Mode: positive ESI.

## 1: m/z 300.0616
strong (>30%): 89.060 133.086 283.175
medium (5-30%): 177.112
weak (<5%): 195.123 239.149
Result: By mass alone: 89.060 C4H9O2+. Often a marker: 89.060 (polyethylene glycol unit); isomers are possible. RT = 2.8 min

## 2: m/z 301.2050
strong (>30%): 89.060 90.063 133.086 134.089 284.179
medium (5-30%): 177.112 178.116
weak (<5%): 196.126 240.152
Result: Mass differences fit NH3 to 284.179. By mass alone: 89.060 C4H9O2+. Often a marker: 89.060 (polyethylene glycol unit); isomers are possible. RT = 2.8 min

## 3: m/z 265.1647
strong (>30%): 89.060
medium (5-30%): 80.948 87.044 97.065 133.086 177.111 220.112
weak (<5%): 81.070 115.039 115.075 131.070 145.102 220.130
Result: Ion formula probably C12H25O6+. Class: Organooxygen compounds. (p = 0.89). RT = 2.8 min.
Peak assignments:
- 87.044: C4H7O2+
- 89.060: C4H9O2+
- 97.065: C6H9O+
- 115.075: C6H11O2+
- 131.070: C6H11O3+
- 177.111: C8H17O4+
Possible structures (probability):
- Hexaethylene glycol, OCCOCCOCCOCCOCCOCCO as [M+H-H2O]+ 0.30
- 18-Crown-6, C1COCCOCCOCCOCCOCCO1 as [M+H]+ 0.23
- something else 0.47

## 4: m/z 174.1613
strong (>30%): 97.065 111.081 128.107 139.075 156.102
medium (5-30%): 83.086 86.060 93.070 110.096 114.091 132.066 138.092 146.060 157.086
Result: By mass alone: 128.107 C7H14NO+, 114.091 C6H12NO+, 86.060 C4H8NO+, 83.086 C6H11+. RT = 2.8 min

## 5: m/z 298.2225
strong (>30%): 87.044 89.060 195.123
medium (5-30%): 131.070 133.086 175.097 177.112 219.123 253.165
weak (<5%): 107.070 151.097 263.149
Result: Ion formula probably C13H32NO6+. (p = 0.61). RT = 3.0 min.
Peak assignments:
- 87.044: C4H7O2+
- 89.060: C4H9O2+
- 131.070: C6H11O3+
- 151.097: C6H15O4+
- 195.123: C8H19O5+
- 253.165: C11H25O6+

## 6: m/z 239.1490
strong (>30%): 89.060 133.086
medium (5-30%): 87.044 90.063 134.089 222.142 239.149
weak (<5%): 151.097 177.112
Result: Likely pentaethylene glycol, OCCOCCOCCOCCOCCO (C10H22O6, [M+H]+). Class: Organooxygen compounds. (p = 0.88). RT = 3.0 min.
Peak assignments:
- 87.044: C4H7O2+
- 89.060: C4H9O2+ (piece *CCOCCO)
- 239.149: C10H23O6+ precursor
Possible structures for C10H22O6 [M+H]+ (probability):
- pentaethylene glycol, OCCOCCOCCOCCOCCO 0.88
- something else 0.12

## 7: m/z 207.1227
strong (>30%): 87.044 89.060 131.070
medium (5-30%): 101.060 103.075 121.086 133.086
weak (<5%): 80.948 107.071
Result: Tentatively methyl 3-[2-(2-methoxyethoxy)ethoxy]propanoate, COCCOCCOCCC(=O)OC or a related isomer (C9H18O5, [M+H]+). (p = 0.51). RT = 3.1 min.
Peak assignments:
- 87.044: C4H7O2+
- 89.060: C4H9O2+
- 101.060: C5H9O2+
- 103.075: C5H11O2+
- 107.071: C4H11O3+
- 121.086: C5H13O3+
- 131.070: C6H11O3+
Possible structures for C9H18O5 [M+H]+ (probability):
- methyl 3-[2-(2-methoxyethoxy)ethoxy]propanoate, COCCOCCOCCC(=O)OC 0.36
- something else 0.64

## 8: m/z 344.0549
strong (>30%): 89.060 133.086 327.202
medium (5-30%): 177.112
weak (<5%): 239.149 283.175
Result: By mass alone: 89.060 C4H9O2+. Often a marker: 89.060 (polyethylene glycol unit); isomers are possible. RT = 3.2 min

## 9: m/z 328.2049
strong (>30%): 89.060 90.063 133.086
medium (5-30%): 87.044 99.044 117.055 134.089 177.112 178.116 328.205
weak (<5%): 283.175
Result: C14H30O8, seen as [M+H]+; assigned to heptaethylene glycol, OCCOCCOCCOCCOCCOCCOCCO. Class: Organooxygen compounds. What was isolated is the M+1 isotope of that ion. (p = 0.92). RT = 3.2 min

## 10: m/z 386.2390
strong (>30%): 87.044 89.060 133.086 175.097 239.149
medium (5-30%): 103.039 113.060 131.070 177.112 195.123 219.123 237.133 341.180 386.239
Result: Likely formula C16H32O9 ([M+NH4]+, ion C16H36NO9+). (p = 0.86). RT = 3.2 min.
Peak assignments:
- 87.044: C4H7O2+
- 89.060: C4H9O2+
- 103.039: C4H7O3+
- 113.060: C6H9O2+
- 131.070: C6H11O3+
- 175.097: C8H15O4+
- 177.112: C8H17O4+
- 195.123: C8H19O5+
- 237.133: C10H21O6+
- 239.149: C10H23O6+
- 341.180: C14H29O9+
- 386.239: C16H36NO9+ precursor

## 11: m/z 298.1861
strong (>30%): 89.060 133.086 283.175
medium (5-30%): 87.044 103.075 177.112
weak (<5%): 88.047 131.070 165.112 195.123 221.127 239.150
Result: Likely formula C12H24O7 ([M+NH4]+, ion C12H28NO7+). Class: Organooxygen compounds. (p = 0.82). RT = 3.3 min.
Peak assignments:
- 87.044: C4H7O2+
- 89.060: C4H9O2+
- 103.075: C5H11O2+
- 165.112: C7H17O4+
- 177.112: C8H17O4+
- 195.123: C8H19O5+
Possible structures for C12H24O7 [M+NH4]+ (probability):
- OCCOC=COCCOCCOCCOCCO 0.42
- 1,4,7,10,13-pentaoxacycloheptadecane-15,16-diol, OC1COCCOCCOCCOCCOCC1O 0.04
- something else 0.54

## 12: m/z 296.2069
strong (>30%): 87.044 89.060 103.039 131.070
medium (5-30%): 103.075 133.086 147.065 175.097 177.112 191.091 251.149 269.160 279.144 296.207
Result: Ion formula probably C13H30NO6+. (p = 0.88). RT = 3.4 min.
Peak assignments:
- 87.044: C4H7O2+
- 89.060: C4H9O2+
- 103.039: C4H7O3+
- 103.075: C5H11O2+
- 131.070: C6H11O3+
- 147.065: C6H11O4+
- 177.112: C8H17O4+
- 251.149: C11H23O6+
- 296.207: C13H30NO6+ precursor

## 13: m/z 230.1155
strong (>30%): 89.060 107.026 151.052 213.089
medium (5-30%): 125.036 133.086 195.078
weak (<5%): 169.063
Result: Likely 2-[2-[2-(2-chloroethoxy)ethoxy]ethoxy]ethanol, OCCOCCOCCOCCCl (C8H17ClO4, [M+NH4]+). Class: Organooxygen compounds. (p = 0.72). RT = 3.4 min.
Peak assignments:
- 89.060: C4H9O2+ (piece *CCOCCO)
- 107.026: C4H8ClO+ (piece *CCOCCCl)
- 125.036: C4H10ClO2+ (piece *OCCOCCCl)
- 151.052: C6H12ClO2+ (piece *CCOCCOCCCl)
- 169.063: C6H14ClO3+ (piece *OCCOCCOCCCl)
- 195.078: C8H16ClO3+
- 213.089: C8H18ClO4+
Possible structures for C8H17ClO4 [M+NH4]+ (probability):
- 2-[2-[2-(2-chloroethoxy)ethoxy]ethoxy]ethanol, OCCOCCOCCOCCCl 0.72
- something else 0.28

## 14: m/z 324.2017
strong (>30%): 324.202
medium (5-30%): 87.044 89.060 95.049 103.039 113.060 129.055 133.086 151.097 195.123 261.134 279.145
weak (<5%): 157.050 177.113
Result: Ion formula probably C14H30NO7+. (p = 0.57). RT = 3.6 min.
Peak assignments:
- 87.044: C4H7O2+
- 89.060: C4H9O2+
- 95.049: C6H7O+
- 103.039: C4H7O3+
- 113.060: C6H9O2+
- 129.055: C6H9O3+
- 151.097: C6H15O4+
- 157.050: C7H9O4+
- 177.113: C8H17O4+
- 195.123: C8H19O5+
- 261.134: C12H21O6+
- 324.202: C14H30NO7+ precursor

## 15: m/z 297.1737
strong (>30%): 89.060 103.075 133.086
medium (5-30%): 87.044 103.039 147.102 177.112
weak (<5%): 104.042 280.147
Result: Tentatively 1,4,7,10,13,16-hexaoxacyclooctadecan-2-one, O=C1COCCOCCOCCOCCOCCO1 (C12H22O7, [M+NH4]+). What was isolated is the M+1 isotope of that ion. (p = 0.59). RT = 3.6 min

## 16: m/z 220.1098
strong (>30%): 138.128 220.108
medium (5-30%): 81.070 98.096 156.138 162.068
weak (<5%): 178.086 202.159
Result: Formula candidates: C9H19NO3P+, score 0.21. By mass alone: 156.138 C9H18NO+, 138.128 C9H16N+, 98.096 C6H12N+, 81.070 C6H9+. RT = 3.6 min

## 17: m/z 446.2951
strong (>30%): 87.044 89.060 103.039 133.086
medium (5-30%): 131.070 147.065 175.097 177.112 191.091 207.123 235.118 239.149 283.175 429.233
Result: Likely formula C19H40O10 ([M+NH4]+, ion C19H44NO10+). Class: Organooxygen compounds. (p = 0.80). RT = 3.6 min.
Peak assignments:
- 87.044: C4H7O2+
- 89.060: C4H9O2+
- 103.039: C4H7O3+
- 131.070: C6H11O3+
- 147.065: C6H11O4+
- 175.097: C8H15O4+
- 177.112: C8H17O4+
- 191.091: C8H15O5+
- 207.123: C9H19O5+
- 235.118: C10H19O6+
- 239.149: C10H23O6+
- 283.175: C12H27O7+
Possible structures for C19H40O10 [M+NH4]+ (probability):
- nonaethylene glycol monomethyl ether, COCCOCCOCCOCCOCCOCCOCCOCCOCCO 0.30
- CC(O)COCCOCCOCCOCCOCCOCCOCCOCCO 0.03
- something else 0.67

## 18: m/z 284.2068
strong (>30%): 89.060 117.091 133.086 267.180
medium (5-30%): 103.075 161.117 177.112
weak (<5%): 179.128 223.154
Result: Tentatively 3,6,9,12,15-Pentaoxaheptadecan-1-ol, CCOCCOCCOCCOCCOCCO (C12H26O6, [M+NH4]+). Class: Organooxygen compounds. (p = 0.60). RT = 3.7 min.
Peak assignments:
- 89.060: C4H9O2+
- 103.075: C5H11O2+
- 117.091: C6H13O2+
- 223.154: C10H23O5+
- 267.180: C12H27O6+
Possible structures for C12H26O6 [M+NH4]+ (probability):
- 3,6,9,12,15-Pentaoxaheptadecan-1-ol, CCOCCOCCOCCOCCOCCO 0.60
- something else 0.40

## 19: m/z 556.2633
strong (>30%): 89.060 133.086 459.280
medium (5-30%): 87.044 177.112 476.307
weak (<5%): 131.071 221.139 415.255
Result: Tentatively O=S(=O)(O)OCCOCCOCCOCCOCCOCCOCCOCCOCCOCCO (C20H42O14S, [M+NH4]+). Class: Organic sulfuric acids and derivatives. (p = 0.65). RT = 3.8 min.
Peak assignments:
- 87.044: C4H7O2+
- 89.060: C4H9O2+
- 177.112: C8H17O4+
- 459.280: C20H43O11+
Possible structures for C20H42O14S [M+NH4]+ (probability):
- O=S(=O)(O)OCCOCCOCCOCCOCCOCCOCCOCCOCCOCCO 0.65
- something else 0.35

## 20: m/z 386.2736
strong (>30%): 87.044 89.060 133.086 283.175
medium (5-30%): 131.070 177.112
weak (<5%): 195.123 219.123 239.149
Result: Ion formula probably C17H40NO8+. (p = 0.57). RT = 3.8 min.
Peak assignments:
- 87.044: C4H7O2+
- 89.060: C4H9O2+
- 131.070: C6H11O3+
- 177.112: C8H17O4+
- 195.123: C8H19O5+
- 239.149: C10H23O6+
- 283.175: C12H27O7+

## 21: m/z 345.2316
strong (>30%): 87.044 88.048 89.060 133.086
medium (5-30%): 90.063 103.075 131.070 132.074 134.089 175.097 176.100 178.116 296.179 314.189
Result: By mass alone: 131.070 C6H11O3+, 103.075 C5H11O2+, 89.060 C4H9O2+, 87.044 C4H7O2+. Often a marker: 89.060 (polyethylene glycol unit); isomers are possible. RT = 3.9 min

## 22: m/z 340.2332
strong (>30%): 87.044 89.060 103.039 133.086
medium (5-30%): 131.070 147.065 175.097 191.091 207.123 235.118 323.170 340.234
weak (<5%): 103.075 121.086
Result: Likely formula C15H30O7 ([M+NH4]+, ion C15H34NO7+). (p = 0.75). RT = 3.9 min.
Peak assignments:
- 87.044: C4H7O2+
- 89.060: C4H9O2+
- 103.039: C4H7O3+
- 103.075: C5H11O2+
- 121.086: C5H13O3+
- 131.070: C6H11O3+
- 147.065: C6H11O4+
- 175.097: C8H15O4+
- 207.123: C9H19O5+
- 340.234: C15H34NO7+ precursor

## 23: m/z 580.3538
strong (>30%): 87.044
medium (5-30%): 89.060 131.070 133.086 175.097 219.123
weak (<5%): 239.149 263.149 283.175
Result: Ion formula probably C24H54NO14+. Class: Organooxygen compounds. (p = 0.66). RT = 4.0 min.
Peak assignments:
- 87.044: C4H7O2+
- 89.060: C4H9O2+
- 131.070: C6H11O3+
- 175.097: C8H15O4+
- 219.123: C10H19O5+
- 239.149: C10H23O6+
Possible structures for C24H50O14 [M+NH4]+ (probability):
- OCCOCCOCCOCCOCCOCCOCCOCCOCCOCCOCCOCCOO 0.20
- OCCOCCOCCOCCOCCOCCOOCCOCCOCCOCCOCCOCCO 0.04
- something else 0.76

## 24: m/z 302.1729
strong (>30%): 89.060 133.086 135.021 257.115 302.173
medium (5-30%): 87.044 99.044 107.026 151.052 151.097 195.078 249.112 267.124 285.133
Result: Mass differences fit C2H7N to 257.115. By mass alone: 151.097 C6H15O4+, 99.044 C5H7O2+, 89.060 C4H9O2+, 87.044 C4H7O2+. Often a marker: 89.060 (polyethylene glycol unit); isomers are possible. RT = 4.0 min

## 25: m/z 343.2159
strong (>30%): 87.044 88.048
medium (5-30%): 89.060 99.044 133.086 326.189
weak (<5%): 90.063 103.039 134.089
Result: Ion formula probably C14H32NO8+. What was isolated is the M+1 isotope of that ion. (p = 0.55). RT = 4.0 min

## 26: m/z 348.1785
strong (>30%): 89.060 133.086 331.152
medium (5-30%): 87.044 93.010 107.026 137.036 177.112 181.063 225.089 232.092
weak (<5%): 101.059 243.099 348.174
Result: Ion formula probably C17H27NNaO5+. Another ion of the same compound would help confirm this. (p = 0.69). RT = 4.0 min.
Peak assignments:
- 87.044: C4H7O2+
- 243.099: C13H16NaO3+
- 331.152: C17H24NaO5+
- 348.174: C17H27NNaO5+ precursor

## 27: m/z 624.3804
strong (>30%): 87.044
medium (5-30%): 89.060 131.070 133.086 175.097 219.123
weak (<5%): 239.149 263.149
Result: Formula candidates: C30H60NO8P2+, score 0.09. By mass alone: 131.070 C6H11O3+, 89.060 C4H9O2+, 87.044 C4H7O2+. RT = 4.1 min

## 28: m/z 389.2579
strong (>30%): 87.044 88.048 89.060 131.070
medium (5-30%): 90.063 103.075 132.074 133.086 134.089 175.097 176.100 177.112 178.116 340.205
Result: Tentatively Octaethylene glycol, OCCOCCOCCOCCOCCOCCOCCOCCO or a related isomer (C16H34O9, [M+NH4]+). What was isolated is the M+1 isotope of that ion. (p = 0.53). RT = 4.1 min

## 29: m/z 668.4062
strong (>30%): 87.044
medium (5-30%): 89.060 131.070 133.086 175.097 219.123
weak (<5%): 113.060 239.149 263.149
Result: Formula candidates: C32H64NO9P2+, score 0.23. By mass alone: 131.070 C6H11O3+, 89.060 C4H9O2+, 87.044 C4H7O2+. RT = 4.2 min

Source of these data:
Source given for the study: Ocean Environmental Samples
Instrument: Q Exactive
Study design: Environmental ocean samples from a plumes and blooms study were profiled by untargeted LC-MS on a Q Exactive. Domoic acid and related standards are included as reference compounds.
Method: Q Exactive LC-MS
Study: 220420 PlumesBlooms EnvMetabOrbi
MassIVE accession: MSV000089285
